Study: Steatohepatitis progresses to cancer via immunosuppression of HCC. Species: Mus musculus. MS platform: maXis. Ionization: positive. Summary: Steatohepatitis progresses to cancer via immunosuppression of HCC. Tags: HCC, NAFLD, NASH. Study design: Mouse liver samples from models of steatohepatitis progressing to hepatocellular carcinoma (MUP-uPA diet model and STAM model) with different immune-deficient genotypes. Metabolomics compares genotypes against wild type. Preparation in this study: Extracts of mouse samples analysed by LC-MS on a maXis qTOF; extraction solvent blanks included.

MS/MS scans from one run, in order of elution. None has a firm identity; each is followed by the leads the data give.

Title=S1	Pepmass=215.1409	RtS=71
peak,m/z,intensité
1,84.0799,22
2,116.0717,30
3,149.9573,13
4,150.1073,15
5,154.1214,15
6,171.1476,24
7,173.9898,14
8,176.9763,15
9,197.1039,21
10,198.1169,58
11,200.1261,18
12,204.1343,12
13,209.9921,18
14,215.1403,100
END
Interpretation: The ion is C10H19N2O3+. This scan alone may not settle the call.

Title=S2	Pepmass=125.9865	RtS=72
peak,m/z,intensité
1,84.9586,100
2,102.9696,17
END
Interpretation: Tentative composition C3H6Cl2N+. This scan alone may not settle the call. Much of the strong signal is not assigned to this ion.

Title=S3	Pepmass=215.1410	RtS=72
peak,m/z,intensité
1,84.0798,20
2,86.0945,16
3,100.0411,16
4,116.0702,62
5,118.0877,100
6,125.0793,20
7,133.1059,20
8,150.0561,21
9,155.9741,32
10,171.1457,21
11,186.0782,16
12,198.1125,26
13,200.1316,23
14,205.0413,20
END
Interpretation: Precursor loses NH3 to 198.1125. Low-mass fragments fit 118.0877 C5H12NO2+, 116.0702 C5H10NO2+, 100.0411 C4H6NO2+.

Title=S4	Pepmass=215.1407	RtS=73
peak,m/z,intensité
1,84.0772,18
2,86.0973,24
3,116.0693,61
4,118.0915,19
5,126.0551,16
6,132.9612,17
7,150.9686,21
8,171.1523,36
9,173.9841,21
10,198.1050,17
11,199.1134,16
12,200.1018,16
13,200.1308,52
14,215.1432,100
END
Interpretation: Precursor loses CO2 to 171.1523, C5H7NO3 to 86.0973. Low-mass fragments fit 86.0973 C5H12N+. Often a marker: 86.0973 (leucine or isoleucine immonium); isomers are possible.

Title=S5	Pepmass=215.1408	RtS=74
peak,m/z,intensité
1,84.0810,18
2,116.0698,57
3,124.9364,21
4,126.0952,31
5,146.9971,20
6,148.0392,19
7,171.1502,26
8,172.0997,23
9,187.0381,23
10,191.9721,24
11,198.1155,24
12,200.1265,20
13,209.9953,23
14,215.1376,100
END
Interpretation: The ion is C10H19N2O3+. This scan alone may not settle the call.

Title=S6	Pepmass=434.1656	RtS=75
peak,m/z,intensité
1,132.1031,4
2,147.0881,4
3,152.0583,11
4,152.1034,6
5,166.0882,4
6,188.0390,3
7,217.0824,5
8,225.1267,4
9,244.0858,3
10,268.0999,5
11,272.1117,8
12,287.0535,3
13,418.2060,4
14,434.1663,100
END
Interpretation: Tentative composition C16H29NNaO11+. Another ion of the same compound would help confirm this. Estimated probability 0.68.
Annotated peaks: 132.1031 C6H14NO2+; 152.1034 C7H15NNaO+; 166.0882 C9H12NO2+; 188.0390 C3H10NO8+; 272.1117 C10H19NNaO6+; 434.1663 C16H29NNaO11+ precursor

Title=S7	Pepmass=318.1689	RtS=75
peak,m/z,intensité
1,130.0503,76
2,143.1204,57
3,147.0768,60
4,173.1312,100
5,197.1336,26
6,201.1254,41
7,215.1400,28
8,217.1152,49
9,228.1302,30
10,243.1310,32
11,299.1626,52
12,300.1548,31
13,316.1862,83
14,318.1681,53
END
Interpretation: Tentative composition C13H24N3O6+. This scan alone may not settle the call.

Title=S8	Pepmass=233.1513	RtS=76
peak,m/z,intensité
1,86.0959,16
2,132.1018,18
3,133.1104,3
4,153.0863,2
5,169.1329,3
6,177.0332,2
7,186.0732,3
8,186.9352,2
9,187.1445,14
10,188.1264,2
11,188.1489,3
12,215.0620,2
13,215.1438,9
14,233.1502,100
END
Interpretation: Likely formula C10H20N2O4 ([M+H]+, ion C10H21N2O4+). Class: Carboxylic acids and derivatives. Estimated probability 0.85.
Annotated peaks: 86.0959 C5H12N+; 132.1018 C6H14NO2+; 153.0863 C4H13N2O4+; 169.1329 C9H17N2O+; 187.1445 C9H19N2O2+; 233.1502 C10H21N2O4+ precursor
Chance of each structure for C10H20N2O4 [M+H]+: Threonylleucine, CC(C)CC(NC(=O)C(N)C(C)O)C(=O)O, p=14%; 2-[(3-amino-2-hydroxybutanoyl)amino]-4-methylpentanoic acid, CC(C)CC(NC(=O)C(O)C(C)N)C(=O)O, p=4%; none of these, p=82%

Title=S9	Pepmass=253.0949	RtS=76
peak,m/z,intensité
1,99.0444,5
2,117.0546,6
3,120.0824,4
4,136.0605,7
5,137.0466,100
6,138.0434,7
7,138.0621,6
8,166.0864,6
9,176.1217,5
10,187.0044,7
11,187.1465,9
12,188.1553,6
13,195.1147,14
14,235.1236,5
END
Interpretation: [M+H]+ of C10H12N4O4; a weak lead is Deoxyinosine, O=c1[nH]cnc2c1ncn2C1CC(O)C(CO)O1 or something close to it. Estimated probability 0.56.
Annotated peaks: 99.0444 C5H7O2+; 117.0546 C5H9O3+; 120.0824 C8H10N+; 136.0605 C4H10NO4+; 137.0466 C5H5N4O+; 166.0864 C9H12NO2+
Chance of each structure for C10H12N4O4 [M+H]+: Deoxyinosine, O=c1[nH]cnc2c1ncn2C1CC(O)C(CO)O1, p=26%; O=c1[nH]cnc2c1ncn2C1OC(CO)CC1O, p=11%; O=c1[nH]cnc2ncn(C3CC(O)C(CO)O3)c12, p=4%; none of these, p=59%

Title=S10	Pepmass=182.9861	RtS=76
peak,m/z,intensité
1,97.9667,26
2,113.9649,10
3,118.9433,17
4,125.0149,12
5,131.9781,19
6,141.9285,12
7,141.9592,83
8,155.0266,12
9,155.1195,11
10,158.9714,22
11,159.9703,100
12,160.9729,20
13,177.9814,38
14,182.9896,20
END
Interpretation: Likely inorganic or metal-containing ion. Estimated probability 0.80.

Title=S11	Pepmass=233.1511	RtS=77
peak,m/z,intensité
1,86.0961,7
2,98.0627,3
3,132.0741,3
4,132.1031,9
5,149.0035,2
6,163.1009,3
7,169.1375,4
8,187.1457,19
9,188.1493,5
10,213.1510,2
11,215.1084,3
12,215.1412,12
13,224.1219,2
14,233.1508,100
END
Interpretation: Likely formula C10H20N2O4 ([M+H]+, ion C10H21N2O4+). Estimated probability 0.79.
Annotated peaks: 86.0961 C5H12N+; 132.1031 C6H14NO2+; 187.1457 C9H19N2O2+; 215.1412 C10H19N2O3+; 233.1508 C10H21N2O4+ precursor

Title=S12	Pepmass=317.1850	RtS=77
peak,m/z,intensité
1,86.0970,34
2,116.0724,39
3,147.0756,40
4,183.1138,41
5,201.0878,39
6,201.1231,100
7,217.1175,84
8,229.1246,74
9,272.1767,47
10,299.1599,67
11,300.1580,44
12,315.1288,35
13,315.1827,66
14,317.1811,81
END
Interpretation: Tentative composition C13H25N4O5+. This scan alone may not settle the call. Estimated probability 0.73.
Annotated peaks: 86.0970 C5H12N+; 116.0724 C5H10NO2+; 147.0756 C5H11N2O3+; 183.1138 C9H15N2O2+; 201.0878 C8H13N2O4+; 201.1231 C9H17N2O3+; 217.1175 C9H17N2O4+; 300.1580 C13H22N3O5+; 317.1811 C13H25N4O5+ precursor

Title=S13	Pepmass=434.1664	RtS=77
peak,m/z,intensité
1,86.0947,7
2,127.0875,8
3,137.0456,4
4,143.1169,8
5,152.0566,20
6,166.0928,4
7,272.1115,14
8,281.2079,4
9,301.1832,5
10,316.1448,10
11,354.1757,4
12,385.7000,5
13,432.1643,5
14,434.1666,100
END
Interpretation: Tentative composition C16H29NNaO11+. Another ion of the same compound would help confirm this.

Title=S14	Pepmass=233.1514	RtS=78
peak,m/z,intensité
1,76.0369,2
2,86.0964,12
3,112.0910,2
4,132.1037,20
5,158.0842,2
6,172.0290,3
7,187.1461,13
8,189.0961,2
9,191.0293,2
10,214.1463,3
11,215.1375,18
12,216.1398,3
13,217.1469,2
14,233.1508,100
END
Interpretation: Likely formula C10H20N2O4 ([M+H]+, ion C10H21N2O4+). Class: Carboxylic acids and derivatives. Estimated probability 0.82.
Annotated peaks: 86.0964 C5H12N+; 132.1037 C6H14NO2+; 187.1461 C9H19N2O2+; 215.1375 C10H19N2O3+; 233.1508 C10H21N2O4+ precursor
Chance of each structure for C10H20N2O4 [M+H]+: Threonylleucine, CC(C)CC(NC(=O)C(N)C(C)O)C(=O)O, p=11%; 2-[(3-amino-2-hydroxybutanoyl)amino]-4-methylpentanoic acid, CC(C)CC(NC(=O)C(O)C(C)N)C(=O)O, p=7%; none of these, p=82%

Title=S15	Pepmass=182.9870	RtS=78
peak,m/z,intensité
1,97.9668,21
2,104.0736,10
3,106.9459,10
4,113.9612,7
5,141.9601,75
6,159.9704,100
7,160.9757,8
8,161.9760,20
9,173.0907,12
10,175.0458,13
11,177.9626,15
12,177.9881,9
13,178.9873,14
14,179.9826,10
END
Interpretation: Likely inorganic or metal-containing ion. This scan alone may not settle the call. Estimated probability 0.78.

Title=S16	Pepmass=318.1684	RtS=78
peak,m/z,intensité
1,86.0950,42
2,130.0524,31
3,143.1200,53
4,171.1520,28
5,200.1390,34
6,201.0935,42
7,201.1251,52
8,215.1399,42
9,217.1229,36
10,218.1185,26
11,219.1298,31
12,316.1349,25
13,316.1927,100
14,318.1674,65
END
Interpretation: Likely formula C13H23N3O6 ([M+H]+, ion C13H24N3O6+). This scan alone may not settle the call. Estimated probability 0.91.
Annotated peaks: 86.0950 C5H12N+; 143.1200 C7H15N2O+; 200.1390 C9H18N3O2+; 201.1251 C9H17N2O3+; 215.1399 C10H19N2O3+; 318.1674 C13H24N3O6+ precursor

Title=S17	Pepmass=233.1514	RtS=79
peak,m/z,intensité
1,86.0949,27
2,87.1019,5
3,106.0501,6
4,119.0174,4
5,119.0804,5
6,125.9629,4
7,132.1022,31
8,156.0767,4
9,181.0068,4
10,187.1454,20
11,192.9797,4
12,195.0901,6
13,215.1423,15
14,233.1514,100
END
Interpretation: Likely formula C10H20N2O4 ([M+H]+, ion C10H21N2O4+). Class: Carboxylic acids and derivatives. Estimated probability 0.73.
Annotated peaks: 86.0949 C5H12N+; 106.0501 C3H8NO3+; 119.0804 C4H11N2O2+; 132.1022 C6H14NO2+; 187.1454 C9H19N2O2+; 215.1423 C10H19N2O3+; 233.1514 C10H21N2O4+ precursor
Chance of each structure for C10H20N2O4 [M+H]+: Threonylleucine, CC(C)CC(NC(=O)C(N)C(C)O)C(=O)O, p=10%; 2-[(3-amino-2-hydroxybutanoyl)amino]-4-methylpentanoic acid, CC(C)CC(NC(=O)C(O)C(C)N)C(=O)O, p=7%; none of these, p=83%

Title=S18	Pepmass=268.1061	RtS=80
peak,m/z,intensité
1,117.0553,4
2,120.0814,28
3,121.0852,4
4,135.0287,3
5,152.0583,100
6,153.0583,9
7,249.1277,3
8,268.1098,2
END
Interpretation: Tentatively 2'-Deoxyguanosine, N=c1nc(O)c2ncn(C3CC(O)C(CO)O3)c2[nH]1 (C10H13N5O4, [M+H]+). Class: Purine nucleosides. Estimated probability 0.59.
Annotated peaks: 120.0814 C8H10N+; 152.0583 C5H6N5O+
Chance of each structure for C10H13N5O4 [M+H]+: 2'-Deoxyguanosine, N=c1nc(O)c2ncn(C3CC(O)C(CO)O3)c2[nH]1, p=59%; Nc1nc(=O)c2ncn(C3OC(CO)CC3O)c2[nH]1, p=4%; none of these, p=37%

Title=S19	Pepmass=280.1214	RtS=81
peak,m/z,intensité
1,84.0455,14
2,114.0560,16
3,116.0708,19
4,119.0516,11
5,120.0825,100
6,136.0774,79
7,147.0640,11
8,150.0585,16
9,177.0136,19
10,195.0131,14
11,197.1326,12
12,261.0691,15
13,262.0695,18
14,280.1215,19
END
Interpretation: Low-mass fragments fit 116.0708 C5H10NO2+, 114.0560 C5H8NO2+, 84.0455 C4H6NO+. Tentative formulas, best first: C11H22NO5S+ (57% of fragment height).

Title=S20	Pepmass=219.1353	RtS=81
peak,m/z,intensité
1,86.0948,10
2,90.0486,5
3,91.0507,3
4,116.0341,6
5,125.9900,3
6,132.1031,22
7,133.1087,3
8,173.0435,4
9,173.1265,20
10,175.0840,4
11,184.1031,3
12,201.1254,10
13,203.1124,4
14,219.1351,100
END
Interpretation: Likely formula C9H18N2O4 ([M+H]+, ion C9H19N2O4+).

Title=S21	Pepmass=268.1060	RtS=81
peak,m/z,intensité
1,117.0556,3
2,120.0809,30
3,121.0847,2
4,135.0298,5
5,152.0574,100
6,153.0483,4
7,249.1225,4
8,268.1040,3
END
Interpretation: Tentatively 2'-Deoxyguanosine, N=c1nc(O)c2ncn(C3CC(O)C(CO)O3)c2[nH]1 (C10H13N5O4, [M+H]+). Class: Purine nucleosides. Estimated probability 0.58.
Annotated peaks: 120.0809 C8H10N+; 135.0298 C5H3N4O+; 152.0574 C5H6N5O+; 268.1040 C10H14N5O4+ precursor
Chance of each structure for C10H13N5O4 [M+H]+: 2'-Deoxyguanosine, N=c1nc(O)c2ncn(C3CC(O)C(CO)O3)c2[nH]1, p=58%; Nc1nc(=O)c2ncn(C3OC(CO)CC3O)c2[nH]1, p=4%; none of these, p=38%

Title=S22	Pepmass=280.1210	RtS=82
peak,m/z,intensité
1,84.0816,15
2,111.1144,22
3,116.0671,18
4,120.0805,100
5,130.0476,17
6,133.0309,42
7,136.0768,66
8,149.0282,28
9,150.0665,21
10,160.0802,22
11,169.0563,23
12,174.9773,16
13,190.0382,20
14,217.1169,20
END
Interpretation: Tentative composition C14H18NO5+. This scan alone may not settle the call.

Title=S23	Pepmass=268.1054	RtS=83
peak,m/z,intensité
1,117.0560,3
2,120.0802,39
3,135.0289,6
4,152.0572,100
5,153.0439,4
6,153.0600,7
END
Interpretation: Tentatively 2'-Deoxyguanosine, N=c1nc(O)c2ncn(C3CC(O)C(CO)O3)c2[nH]1 (C10H13N5O4, [M+H]+). Class: Purine nucleosides. Estimated probability 0.59.
Annotated peaks: 120.0802 C8H10N+; 135.0289 C5H3N4O+; 152.0572 C5H6N5O+
Chance of each structure for C10H13N5O4 [M+H]+: 2'-Deoxyguanosine, N=c1nc(O)c2ncn(C3CC(O)C(CO)O3)c2[nH]1, p=59%; Nc1nc(=O)c2ncn(C3OC(CO)CC3O)c2[nH]1, p=4%; none of these, p=37%

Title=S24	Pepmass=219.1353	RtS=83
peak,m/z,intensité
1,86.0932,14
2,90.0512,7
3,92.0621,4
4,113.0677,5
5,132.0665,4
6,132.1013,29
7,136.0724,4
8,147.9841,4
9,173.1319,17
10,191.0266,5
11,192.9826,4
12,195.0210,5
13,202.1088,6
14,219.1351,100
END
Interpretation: [M+H]+ of C9H18N2O4; a weak lead is Serylleucine, CC(C)CC(NC(=O)C(N)CO)C(=O)O or something close to it.

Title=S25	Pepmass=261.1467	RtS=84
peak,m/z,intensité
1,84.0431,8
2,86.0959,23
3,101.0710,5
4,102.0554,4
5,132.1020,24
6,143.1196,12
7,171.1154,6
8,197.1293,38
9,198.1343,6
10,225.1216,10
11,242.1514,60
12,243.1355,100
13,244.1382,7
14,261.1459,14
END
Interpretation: [M+H]+ of C11H20N2O5; a weak lead is Glu-Leu, CC(C)CC(NC(=O)C(N)CCC(=O)O)C(=O)O or something close to it. Estimated probability 0.50.
Annotated peaks: 84.0431 C4H6NO+; 86.0959 C5H12N+; 101.0710 C4H9N2O+; 102.0554 C4H8NO2+; 132.1020 C6H14NO2+; 143.1196 C7H15N2O+; 171.1154 C8H15N2O2+; 197.1293 C10H17N2O2+; 225.1216 C11H17N2O3+; 243.1355 C11H19N2O4+; 261.1459 C11H21N2O5+ precursor
Chance of each structure for C11H20N2O5 [M+H]+: Glu-Leu, CC(C)CC(NC(=O)C(N)CCC(=O)O)C(=O)O, p=18%; glutamylisoleucine, CCC(C)C(NC(=O)C(N)CCC(=O)O)C(=O)O, p=14%; gamma-Glutamylleucine, CC(C)CC(NC(=O)CCC(N)C(=O)O)C(=O)O, p=5%; none of these, p=63%

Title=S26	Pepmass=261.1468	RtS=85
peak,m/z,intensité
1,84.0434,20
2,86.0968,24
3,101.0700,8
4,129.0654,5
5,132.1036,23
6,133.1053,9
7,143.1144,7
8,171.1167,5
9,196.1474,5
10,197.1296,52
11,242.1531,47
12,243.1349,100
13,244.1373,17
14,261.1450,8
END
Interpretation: [M+H]+ of C11H20N2O5; a weak lead is Glu-Leu, CC(C)CC(NC(=O)C(N)CCC(=O)O)C(=O)O or something close to it. Class: Carboxylic acids and derivatives. Estimated probability 0.50.
Annotated peaks: 84.0434 C4H6NO+; 86.0968 C5H12N+; 101.0700 C4H9N2O+; 129.0654 C5H9N2O2+; 132.1036 C6H14NO2+; 197.1296 C10H17N2O2+; 243.1349 C11H19N2O4+; 261.1450 C11H21N2O5+ precursor
Chance of each structure for C11H20N2O5 [M+H]+: Glu-Leu, CC(C)CC(NC(=O)C(N)CCC(=O)O)C(=O)O, p=17%; glutamylisoleucine, CCC(C)C(NC(=O)C(N)CCC(=O)O)C(=O)O, p=14%; gamma-Glutamylleucine, CC(C)CC(NC(=O)CCC(N)C(=O)O)C(=O)O, p=5%; none of these, p=64%

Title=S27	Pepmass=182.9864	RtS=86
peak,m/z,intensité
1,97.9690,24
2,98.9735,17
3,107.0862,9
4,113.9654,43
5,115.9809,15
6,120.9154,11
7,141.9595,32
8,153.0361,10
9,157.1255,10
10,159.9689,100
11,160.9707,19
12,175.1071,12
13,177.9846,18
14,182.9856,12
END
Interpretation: Likely inorganic or metal-containing ion. Estimated probability 0.80.

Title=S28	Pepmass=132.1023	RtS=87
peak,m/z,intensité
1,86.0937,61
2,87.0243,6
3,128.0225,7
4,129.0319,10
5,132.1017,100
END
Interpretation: The ion is C6H14NO2+. May be an in-source fragment.

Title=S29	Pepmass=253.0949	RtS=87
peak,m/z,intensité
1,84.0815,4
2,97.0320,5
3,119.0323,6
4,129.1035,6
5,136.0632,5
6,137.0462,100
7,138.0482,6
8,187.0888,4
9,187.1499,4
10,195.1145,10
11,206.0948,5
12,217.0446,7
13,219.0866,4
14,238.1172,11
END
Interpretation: Tentative composition C10H13N4O4+. Estimated probability 0.68.
Annotated peaks: 137.0462 C5H5N4O+
Chance of each structure for C10H12N4O4 [M+H]+: Deoxyinosine, O=c1[nH]cnc2c1ncn2C1CC(O)C(CO)O1, p=26%; O=c1[nH]cnc2c1ncn2C1OC(CO)CC1O, p=3%; none of these, p=71%
